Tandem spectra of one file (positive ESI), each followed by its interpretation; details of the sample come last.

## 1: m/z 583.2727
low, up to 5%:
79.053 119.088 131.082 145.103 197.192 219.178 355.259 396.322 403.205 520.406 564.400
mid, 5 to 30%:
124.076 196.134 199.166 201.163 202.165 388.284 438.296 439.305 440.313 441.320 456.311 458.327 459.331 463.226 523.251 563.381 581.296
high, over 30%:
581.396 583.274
Likely formula C27H44O12 ([M+Na]+, ion C27H44NaO12+). Eluted at 5.7 min.

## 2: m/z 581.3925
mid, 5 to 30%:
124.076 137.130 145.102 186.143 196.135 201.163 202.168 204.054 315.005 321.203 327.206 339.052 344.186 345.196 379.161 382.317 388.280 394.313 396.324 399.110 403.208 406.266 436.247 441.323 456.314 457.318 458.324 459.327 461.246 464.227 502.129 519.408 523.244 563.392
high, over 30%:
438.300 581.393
By mass alone: 145.102 C11H13+, 124.076 C7H10NO+. Eluted at 5.8 min.

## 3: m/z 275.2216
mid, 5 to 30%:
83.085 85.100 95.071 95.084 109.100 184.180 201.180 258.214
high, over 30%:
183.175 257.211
Precursor loses H2O to 257.211. By mass alone: 83.085 C6H11+. Eluted at 5.8 min.

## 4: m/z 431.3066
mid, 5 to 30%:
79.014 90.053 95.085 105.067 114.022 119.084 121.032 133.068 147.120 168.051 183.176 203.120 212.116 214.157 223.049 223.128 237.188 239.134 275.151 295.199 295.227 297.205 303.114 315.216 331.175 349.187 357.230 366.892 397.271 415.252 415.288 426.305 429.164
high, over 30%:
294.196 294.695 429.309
By mass alone: 119.084 C9H11+, 95.085 C7H11+. Eluted at 5.9 min.

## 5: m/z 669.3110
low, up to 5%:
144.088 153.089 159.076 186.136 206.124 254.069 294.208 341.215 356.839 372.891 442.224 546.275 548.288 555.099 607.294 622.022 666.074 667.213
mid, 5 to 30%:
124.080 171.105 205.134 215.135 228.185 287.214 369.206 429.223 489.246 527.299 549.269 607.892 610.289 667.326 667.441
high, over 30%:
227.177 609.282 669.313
Precursor loses C6H12O6 to 489.246. By mass alone: 159.076 C6H11N2O3+. Eluted at 5.9 min.

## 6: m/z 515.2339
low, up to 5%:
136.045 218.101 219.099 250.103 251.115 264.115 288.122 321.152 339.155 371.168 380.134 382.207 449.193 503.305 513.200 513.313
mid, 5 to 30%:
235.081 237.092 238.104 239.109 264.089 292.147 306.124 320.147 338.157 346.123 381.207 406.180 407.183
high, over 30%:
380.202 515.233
Likely formula C31H31FN2O4 ([M+H]+, ion C31H32FN2O4+). (p = 0.81). Eluted at 5.9 min.
Candidates for C31H31FN2O4 [M+H]+, with the chance of each: CC(C)c1c(C(=O)Nc2ccc(O)cc2)c(-c2ccccc2)c(-c2ccc(F)cc2)n1CCCCC(=O)O (in silico): 16%; not listed: 84%
Peaks: 250.103 C17H13FN+; 288.122 C16H18NO4+; 292.147 C20H19FN+; 339.155 C25H20F+; 346.123 C22H17FNO2+; 515.233 C31H32FN2O4+ (precursor)

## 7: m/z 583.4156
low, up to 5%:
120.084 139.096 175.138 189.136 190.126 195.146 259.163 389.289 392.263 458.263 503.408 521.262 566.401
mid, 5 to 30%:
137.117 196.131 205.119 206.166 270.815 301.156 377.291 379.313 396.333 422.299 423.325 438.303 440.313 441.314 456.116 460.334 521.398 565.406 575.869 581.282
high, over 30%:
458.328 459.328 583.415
Best ion formula, uncertain: C28H59N2O10+. Another ion of the same compound would help confirm this. Eluted at 5.9 min.

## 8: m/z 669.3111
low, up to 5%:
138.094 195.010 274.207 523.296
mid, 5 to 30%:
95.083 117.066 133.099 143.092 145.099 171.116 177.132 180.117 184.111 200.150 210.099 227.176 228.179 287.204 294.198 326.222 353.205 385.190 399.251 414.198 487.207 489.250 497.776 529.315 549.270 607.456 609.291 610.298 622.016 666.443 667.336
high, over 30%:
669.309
Best ion formula, uncertain: C31H50NaO14+. A better scan would help confirm this. Eluted at 5.9 min.

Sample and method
Species: Homo sapiens
Acquired on: maXis
Study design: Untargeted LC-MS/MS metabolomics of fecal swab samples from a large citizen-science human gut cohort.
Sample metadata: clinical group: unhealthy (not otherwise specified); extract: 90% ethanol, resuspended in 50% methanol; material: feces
Study: AmericanGut3K dataset
Tags: Fecal
MassIVE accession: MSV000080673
